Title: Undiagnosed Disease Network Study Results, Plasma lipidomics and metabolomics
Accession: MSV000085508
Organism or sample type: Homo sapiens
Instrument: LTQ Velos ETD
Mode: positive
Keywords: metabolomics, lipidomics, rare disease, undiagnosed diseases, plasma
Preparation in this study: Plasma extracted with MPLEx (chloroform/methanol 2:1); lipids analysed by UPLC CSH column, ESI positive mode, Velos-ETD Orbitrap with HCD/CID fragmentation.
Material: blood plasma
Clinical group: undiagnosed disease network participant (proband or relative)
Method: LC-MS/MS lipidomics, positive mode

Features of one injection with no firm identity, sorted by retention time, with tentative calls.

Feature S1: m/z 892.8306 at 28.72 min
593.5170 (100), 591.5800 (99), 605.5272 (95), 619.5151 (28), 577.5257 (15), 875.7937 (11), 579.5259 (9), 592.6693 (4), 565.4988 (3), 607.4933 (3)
Best ion formula, uncertain: C56H110NO6+.

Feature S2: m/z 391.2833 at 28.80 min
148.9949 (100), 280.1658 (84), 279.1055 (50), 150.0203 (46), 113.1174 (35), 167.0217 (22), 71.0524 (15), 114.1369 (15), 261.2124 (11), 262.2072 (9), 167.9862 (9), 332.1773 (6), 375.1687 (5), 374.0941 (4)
Best ion formula, uncertain: C24H39O4+. This scan alone may not settle the call. Some main peaks are unassigned, so the spectrum may be mixed.

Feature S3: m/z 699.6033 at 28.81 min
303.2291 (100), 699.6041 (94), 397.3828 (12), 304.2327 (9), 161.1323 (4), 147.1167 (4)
[M+Na]+ of C47H80O2; probably SE 29:1/18:2, CCCCCC=CCC=CCCCCCCCC(=O)OC1CCC2(C)C(=CCC3C2CCC2(C)C(C(C)CCC(CC)C(C)C)CCC32)C1 or a near isomer. Likely class: Steroids and steroid derivatives.
Candidates for C47H80O2 [M+Na]+, with the chance of each: 79% SE 29:1/18:2, CCCCCC=CCC=CCCCCCCCC(=O)OC1CCC2(C)C(=CCC3C2CCC2(C)C(C(C)CCC(CC)C(C)C)CCC32)C1; 21% not listed
Fragment ions: 699.6041 C47H80NaO2+ (precursor); 397.3828 C29H49+; 303.2291 C18H32NaO2+; 161.1323 C12H17+; 147.1167 C11H15+

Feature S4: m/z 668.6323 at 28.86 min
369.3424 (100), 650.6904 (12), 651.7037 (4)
Composition C45H82NO2+; not identified further. This scan alone may not settle the call.

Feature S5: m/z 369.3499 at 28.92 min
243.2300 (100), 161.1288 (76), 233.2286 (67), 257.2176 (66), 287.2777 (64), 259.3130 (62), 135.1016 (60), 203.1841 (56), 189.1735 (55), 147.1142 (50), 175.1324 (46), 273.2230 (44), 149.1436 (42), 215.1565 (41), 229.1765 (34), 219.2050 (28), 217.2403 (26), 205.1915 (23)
Best ion formula, uncertain: C27H45+. This scan alone may not settle the call. Some main peaks are unassigned, so the spectrum may be mixed.

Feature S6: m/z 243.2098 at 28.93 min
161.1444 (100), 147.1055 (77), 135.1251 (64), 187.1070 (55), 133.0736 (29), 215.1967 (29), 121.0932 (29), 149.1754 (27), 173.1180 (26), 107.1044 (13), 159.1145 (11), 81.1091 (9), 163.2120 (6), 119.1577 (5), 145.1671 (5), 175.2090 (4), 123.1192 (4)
Composition C18H27+; not identified further. This scan alone may not settle the call. Some main peaks are unassigned, so the spectrum may be mixed.

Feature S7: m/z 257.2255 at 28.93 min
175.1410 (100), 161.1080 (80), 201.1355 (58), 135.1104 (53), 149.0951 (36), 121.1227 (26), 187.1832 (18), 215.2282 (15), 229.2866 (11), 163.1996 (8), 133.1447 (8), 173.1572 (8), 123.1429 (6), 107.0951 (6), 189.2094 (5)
Composition C19H29+; not identified further. This scan alone may not settle the call. Some main peaks are unassigned, so the spectrum may be mixed.

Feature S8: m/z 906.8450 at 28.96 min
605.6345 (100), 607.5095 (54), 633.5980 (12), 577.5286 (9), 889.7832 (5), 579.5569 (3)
Best ion formula, uncertain: C57H112NO6+. This scan alone may not settle the call.

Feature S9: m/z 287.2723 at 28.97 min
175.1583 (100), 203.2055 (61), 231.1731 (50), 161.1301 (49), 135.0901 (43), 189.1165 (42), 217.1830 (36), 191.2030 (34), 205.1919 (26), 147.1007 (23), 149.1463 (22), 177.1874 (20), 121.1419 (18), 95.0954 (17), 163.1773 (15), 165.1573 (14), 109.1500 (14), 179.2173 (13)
Composition C21H35+; not identified further. This scan alone may not settle the call. Some main peaks are unassigned, so the spectrum may be mixed.

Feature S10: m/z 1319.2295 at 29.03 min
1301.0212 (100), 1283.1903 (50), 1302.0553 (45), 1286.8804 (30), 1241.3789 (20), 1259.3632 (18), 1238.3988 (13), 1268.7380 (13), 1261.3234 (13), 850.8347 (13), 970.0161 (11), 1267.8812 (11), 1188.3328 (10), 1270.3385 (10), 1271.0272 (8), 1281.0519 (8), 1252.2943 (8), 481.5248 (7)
Composition C90H160NO4+; not identified further. Another ion of the same compound would help confirm this.

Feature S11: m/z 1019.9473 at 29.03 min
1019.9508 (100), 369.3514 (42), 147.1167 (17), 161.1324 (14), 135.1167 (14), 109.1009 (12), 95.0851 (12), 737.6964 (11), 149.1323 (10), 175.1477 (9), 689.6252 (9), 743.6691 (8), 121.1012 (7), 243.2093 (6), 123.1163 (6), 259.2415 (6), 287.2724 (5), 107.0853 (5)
Ion C72H123O2+, likely [M+H]+ of C72H122O2; structure open. This scan alone may not settle the call.
Candidates for C72H122O2 [M+H]+, with the chance of each: 25% CC(C)CCCC(C)C1CCC2C3CC=C4CC(CCCCCCCCC=CCCCCCCCC(=O)OC5CCC6(C)C(=CCC7C6CCC6(C)C(C(C)CCCC(C)C)CCC76)C5)CCC4(C)C3CCC12C; 75% not listed
Fragment ions: 1019.9508 C72H123O2+ (precursor); 743.6691 C52H87O2+; 737.6964 C54H89+; 689.6252 C48H81O2+; 369.3514 C27H45+; 287.2724 C21H35+; 259.2415 C19H31+; 243.2093 C18H27+; 175.1477 C13H19+; 161.1324 C12H17+; 149.1323 C11H17+; 147.1167 C11H15+; 135.1167 C10H15+; 123.1163 C9H15+; 121.1012 C9H13+; 109.1009 C8H13+; 107.0853 C8H11+; 95.0851 C7H11+

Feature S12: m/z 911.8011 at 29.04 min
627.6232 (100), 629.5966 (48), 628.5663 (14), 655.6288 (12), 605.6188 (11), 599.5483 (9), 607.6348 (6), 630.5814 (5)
Composition C57H108NaO6+; not identified further. This scan alone may not settle the call.

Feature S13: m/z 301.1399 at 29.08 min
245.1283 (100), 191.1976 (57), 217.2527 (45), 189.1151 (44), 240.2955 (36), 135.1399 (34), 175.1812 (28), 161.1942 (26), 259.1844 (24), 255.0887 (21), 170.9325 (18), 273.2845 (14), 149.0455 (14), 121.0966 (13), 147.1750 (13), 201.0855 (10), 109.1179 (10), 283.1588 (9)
Best ion formula, uncertain: C16H22NaO4+. This scan alone may not settle the call.

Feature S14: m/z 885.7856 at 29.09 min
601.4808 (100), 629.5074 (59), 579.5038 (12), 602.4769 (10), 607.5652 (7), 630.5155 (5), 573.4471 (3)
Ion C55H106NaO6+, likely [M+Na]+ of C55H106O6; structure open. Likely class: Glycerolipids. This scan alone may not settle the call.
Fragment ions: 629.5074 C38H70NaO5+; 601.4808 C36H66NaO5+

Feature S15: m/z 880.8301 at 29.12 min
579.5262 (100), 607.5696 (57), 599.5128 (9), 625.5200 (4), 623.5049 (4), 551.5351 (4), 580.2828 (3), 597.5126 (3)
Composition C55H110NO6+; not identified further. This scan alone may not settle the call.

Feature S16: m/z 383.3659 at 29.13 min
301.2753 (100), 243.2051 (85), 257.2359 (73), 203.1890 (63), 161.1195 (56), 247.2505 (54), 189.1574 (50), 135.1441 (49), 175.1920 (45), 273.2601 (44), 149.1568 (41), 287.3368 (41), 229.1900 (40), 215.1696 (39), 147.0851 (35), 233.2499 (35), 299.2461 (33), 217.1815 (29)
Composition C28H47+; not identified further. This scan alone may not settle the call. Some main peaks are unassigned, so the spectrum may be mixed.

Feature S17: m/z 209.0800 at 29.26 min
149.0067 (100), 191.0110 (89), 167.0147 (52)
Composition C11H13O4+; not identified further. This scan alone may not settle the call. Some main peaks are unassigned, so the spectrum may be mixed.

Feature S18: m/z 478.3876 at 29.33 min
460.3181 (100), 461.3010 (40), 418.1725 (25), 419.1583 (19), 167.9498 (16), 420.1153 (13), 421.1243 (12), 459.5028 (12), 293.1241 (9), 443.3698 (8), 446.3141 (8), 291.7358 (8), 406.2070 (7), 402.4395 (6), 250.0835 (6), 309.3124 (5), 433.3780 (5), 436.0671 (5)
Best ion formula, uncertain: C29H52NO4+. Some main peaks are unassigned, so the spectrum may be mixed.

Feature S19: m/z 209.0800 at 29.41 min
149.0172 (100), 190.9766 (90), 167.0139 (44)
Best ion formula, uncertain: C11H13O4+. This scan alone may not settle the call. Some main peaks are unassigned, so the spectrum may be mixed.

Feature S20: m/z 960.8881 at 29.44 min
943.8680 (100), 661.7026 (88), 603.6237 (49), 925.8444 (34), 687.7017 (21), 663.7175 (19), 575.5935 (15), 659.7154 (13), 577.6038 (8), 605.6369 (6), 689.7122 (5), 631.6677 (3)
Best ion formula, uncertain: C61H118NO6+. This scan alone may not settle the call.

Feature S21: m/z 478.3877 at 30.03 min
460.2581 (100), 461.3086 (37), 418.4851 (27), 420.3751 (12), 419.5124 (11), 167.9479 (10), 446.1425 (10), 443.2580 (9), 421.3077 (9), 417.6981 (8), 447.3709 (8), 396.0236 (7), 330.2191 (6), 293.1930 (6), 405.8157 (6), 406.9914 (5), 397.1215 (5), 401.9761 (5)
Best ion formula, uncertain: C29H52NO4+. Some main peaks are unassigned, so the spectrum may be mixed.

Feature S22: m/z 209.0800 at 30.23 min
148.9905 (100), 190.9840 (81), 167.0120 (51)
Best ion formula, uncertain: C11H13O4+. Some main peaks are unassigned, so the spectrum may be mixed.

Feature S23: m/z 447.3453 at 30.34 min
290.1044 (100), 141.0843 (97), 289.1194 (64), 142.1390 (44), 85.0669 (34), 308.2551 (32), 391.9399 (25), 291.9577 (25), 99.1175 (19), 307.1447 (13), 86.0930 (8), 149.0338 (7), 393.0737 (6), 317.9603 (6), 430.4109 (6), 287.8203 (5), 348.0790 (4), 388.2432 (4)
Best ion formula, uncertain: C28H47O4+. Some main peaks are unassigned, so the spectrum may be mixed.

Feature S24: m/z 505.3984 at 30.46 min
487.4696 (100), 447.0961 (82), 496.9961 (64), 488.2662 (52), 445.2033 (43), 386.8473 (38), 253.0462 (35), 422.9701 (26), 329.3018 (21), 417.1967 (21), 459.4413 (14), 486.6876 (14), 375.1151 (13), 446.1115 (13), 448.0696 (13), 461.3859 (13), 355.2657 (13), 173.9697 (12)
Best ion formula, uncertain: C30H53N2O4+. This scan alone may not settle the call. Some main peaks are unassigned, so the spectrum may be mixed.

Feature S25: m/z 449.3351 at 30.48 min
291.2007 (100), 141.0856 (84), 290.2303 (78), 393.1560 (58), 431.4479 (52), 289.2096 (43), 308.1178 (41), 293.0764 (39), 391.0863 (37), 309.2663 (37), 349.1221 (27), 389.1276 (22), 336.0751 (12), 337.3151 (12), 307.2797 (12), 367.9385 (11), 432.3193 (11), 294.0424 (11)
Best ion formula, uncertain: C26H45N2O4+. This scan alone may not settle the call.
